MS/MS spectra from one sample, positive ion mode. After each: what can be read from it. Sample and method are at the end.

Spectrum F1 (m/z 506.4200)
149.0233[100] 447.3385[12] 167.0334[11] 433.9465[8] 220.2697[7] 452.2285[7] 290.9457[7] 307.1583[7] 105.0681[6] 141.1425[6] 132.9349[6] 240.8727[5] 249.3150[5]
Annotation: Best ion formula, uncertain: C31H56NO4+. tR 45.2 min.
Peak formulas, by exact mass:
149.0233 C8H5O3+
167.0334 C8H7O4+

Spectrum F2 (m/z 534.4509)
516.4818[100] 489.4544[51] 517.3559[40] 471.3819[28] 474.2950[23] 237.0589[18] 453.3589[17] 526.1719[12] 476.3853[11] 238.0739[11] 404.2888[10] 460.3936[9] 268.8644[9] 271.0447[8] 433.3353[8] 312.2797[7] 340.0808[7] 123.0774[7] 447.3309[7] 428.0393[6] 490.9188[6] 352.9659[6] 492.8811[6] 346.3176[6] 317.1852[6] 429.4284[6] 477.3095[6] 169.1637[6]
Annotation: Best ion formula, uncertain: C33H60NO4+. tR 45.6 min.

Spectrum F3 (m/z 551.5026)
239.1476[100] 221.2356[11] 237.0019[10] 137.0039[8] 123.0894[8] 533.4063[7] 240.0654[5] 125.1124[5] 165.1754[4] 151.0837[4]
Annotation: Ion formula C35H67O4+; adduct and structure open. A better scan would help confirm this. tR 45.8 min.

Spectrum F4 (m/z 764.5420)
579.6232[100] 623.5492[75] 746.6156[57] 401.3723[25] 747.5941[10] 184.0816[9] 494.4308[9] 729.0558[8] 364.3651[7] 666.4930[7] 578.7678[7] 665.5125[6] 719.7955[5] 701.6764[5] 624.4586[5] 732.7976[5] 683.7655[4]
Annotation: Best ion formula, uncertain: C40H79NO10P+. Some main peaks are unassigned, so the spectrum may be mixed. tR 44.1 min.

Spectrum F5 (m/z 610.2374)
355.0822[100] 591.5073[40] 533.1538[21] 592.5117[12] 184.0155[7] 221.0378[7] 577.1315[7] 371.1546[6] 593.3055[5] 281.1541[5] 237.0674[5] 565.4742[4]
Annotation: Reads as siloxane background ion. A better scan would help confirm this. tR 44.4 min.

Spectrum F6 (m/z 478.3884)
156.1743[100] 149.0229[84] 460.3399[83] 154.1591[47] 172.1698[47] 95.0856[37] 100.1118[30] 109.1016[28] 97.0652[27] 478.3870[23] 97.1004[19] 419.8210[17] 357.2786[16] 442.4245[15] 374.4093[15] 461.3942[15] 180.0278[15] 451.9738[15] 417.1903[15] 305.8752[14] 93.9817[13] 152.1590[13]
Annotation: Best ion formula, uncertain: C29H52NO4+. A better scan would help confirm this. tR 44.7 min.
Peak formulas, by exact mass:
95.0856 C7H11+
97.0652 C6H9O+
97.1004 C7H13+
109.1016 C8H13+
149.0229 C8H5O3+
154.1591 C10H20N+
156.1743 C10H22N+
172.1698 C10H22NO+
478.3870 C29H52NO4+ (precursor)

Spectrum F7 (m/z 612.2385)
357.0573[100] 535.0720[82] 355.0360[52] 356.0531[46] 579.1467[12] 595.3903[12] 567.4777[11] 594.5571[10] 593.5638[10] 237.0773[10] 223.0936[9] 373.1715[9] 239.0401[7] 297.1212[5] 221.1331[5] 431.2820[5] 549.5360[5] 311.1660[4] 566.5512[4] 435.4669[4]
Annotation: Reads as siloxane background ion. A better scan would help confirm this. tR 44.5 min.

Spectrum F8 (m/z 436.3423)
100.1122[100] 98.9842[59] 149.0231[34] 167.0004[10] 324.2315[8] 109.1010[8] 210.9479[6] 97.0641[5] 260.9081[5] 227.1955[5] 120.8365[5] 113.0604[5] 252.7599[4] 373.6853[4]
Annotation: Small ions: 109.1010 C8H13+, 100.1122 C6H14N+. No confident formula. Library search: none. tR 44.1 min.

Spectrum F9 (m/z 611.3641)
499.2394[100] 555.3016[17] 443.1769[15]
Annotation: Best ion formula, uncertain: C40H52O3P+. Likely class: Benzene and substituted derivatives. tR 45.5 min.
Peak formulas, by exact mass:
443.1769 C28H28O3P+
499.2394 C32H36O3P+
555.3016 C36H44O3P+ loss of C4H8
Structure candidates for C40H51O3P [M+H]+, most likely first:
0.10 CC(C)(C)c1ccc(OP(Oc2ccc(-c3ccccc3)cc2)Oc2ccc(C(C)(C)C)cc2C(C)(C)C)c(C(C)(C)C)c1 (in silico)
0.90 something else

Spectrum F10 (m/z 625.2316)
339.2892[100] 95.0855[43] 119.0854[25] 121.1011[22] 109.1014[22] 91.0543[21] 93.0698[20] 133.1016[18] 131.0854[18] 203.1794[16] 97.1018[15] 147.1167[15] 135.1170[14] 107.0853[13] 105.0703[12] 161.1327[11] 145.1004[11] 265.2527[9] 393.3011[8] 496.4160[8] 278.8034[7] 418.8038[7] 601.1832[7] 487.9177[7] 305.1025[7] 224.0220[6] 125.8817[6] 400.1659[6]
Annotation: Ranked ion formulas (unconfirmed): C26H41O17+ 0.78. If right, neutral C26H40O17, [M+H]+. If C26H41O17+: fragments: 305.1025 C16H17O6+, 265.2527 C18H33O+, 203.1794 C15H23+, 161.1327 C12H17+, 147.1167 C11H15+, 145.1004 C11H13+, 135.1170 C10H15+, 133.1016 C10H13+, 131.0854 C10H11+, 121.1011 C9H13+, 119.0854 C9H11+, 109.1014 C8H13+, 107.0853 C8H11+, 105.0703 C8H9+, 97.1018 C7H13+, 95.0855 C7H11+, 93.0698 C7H9+, 91.0543 C7H7+. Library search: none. tR 44.6 min.

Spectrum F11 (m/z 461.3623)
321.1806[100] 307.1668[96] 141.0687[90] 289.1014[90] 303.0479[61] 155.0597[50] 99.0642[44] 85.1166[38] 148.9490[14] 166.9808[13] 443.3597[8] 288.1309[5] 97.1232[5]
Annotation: Ion formula C29H49O4+; adduct and structure open. A better scan would help confirm this. Some main peaks are unassigned, so the spectrum may be mixed. tR 44.4 min.

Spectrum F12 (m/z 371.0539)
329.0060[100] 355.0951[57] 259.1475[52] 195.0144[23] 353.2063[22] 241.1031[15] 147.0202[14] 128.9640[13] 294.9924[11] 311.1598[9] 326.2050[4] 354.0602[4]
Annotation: Reads as metal adduct ion. A better scan would help confirm this. tR 44.8 min.

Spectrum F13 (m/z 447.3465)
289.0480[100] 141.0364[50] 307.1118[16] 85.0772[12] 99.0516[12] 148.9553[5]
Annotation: Best ion formula, uncertain: C28H47O4+. Another ion of the same compound would help confirm this. Some main peaks are unassigned, so the spectrum may be mixed. tR 44.2 min.

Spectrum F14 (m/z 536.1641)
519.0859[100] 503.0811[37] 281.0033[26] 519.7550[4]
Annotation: Reads as siloxane background ion. A better scan would help confirm this. tR 44.4 min.

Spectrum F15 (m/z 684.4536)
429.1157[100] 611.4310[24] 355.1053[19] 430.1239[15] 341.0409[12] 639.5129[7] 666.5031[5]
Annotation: Reads as siloxane background ion. A better scan would help confirm this. tR 45.6 min.

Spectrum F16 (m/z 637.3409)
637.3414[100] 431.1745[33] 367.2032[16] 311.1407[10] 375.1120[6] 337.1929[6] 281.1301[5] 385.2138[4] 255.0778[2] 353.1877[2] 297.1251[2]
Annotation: Ranked ion formulas (unconfirmed): C34H55O7P2+ 0.55. If right, neutral C34H54O7P2, [M+H]+. If C34H55O7P2+: peaks explained: 431.1745 C20H33O6P2+, 375.1120 C16H25O6P2+, 367.2032 C20H32O4P+, 353.1877 C19H30O4P+, 337.1929 C19H30O3P+, 311.1407 C16H24O4P+, 297.1251 C15H22O4P+, 281.1301 C15H22O3P+, 255.0778 C12H16O4P+. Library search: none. tR 44.6 min.

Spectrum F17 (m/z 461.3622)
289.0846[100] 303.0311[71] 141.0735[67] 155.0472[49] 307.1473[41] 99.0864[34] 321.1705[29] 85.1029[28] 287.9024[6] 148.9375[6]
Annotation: Best ion formula, uncertain: C29H49O4+. Another ion of the same compound would help confirm this. Some main peaks are unassigned, so the spectrum may be mixed. tR 45.5 min.

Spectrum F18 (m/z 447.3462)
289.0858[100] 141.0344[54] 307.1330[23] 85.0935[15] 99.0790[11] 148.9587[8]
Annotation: Best ion formula, uncertain: C28H47O4+. Some main peaks are unassigned, so the spectrum may be mixed. tR 45.2 min.

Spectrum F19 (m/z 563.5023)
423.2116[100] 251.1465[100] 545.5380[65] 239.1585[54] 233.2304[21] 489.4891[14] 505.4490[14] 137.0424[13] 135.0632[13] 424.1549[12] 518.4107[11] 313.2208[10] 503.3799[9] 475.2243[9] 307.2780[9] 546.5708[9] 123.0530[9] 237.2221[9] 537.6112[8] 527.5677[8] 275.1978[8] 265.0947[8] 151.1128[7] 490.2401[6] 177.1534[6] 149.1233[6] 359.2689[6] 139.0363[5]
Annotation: Ion formula C36H67O4+; adduct and structure open. A better scan would help confirm this. tR 44.1 min.

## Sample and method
Source: Mus musculus
Acquired on: LTQ Orbitrap Velos Pro
Method: lipidomics LC-MS/MS positive mode, LTQ Orbitrap Velos Pro
Time: 1 days
Treatment: mock inoculation (PBS)
Material: lung
Dataset: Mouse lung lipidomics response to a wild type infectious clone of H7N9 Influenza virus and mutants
Tags: omics, lipidomics, H7N9
Repository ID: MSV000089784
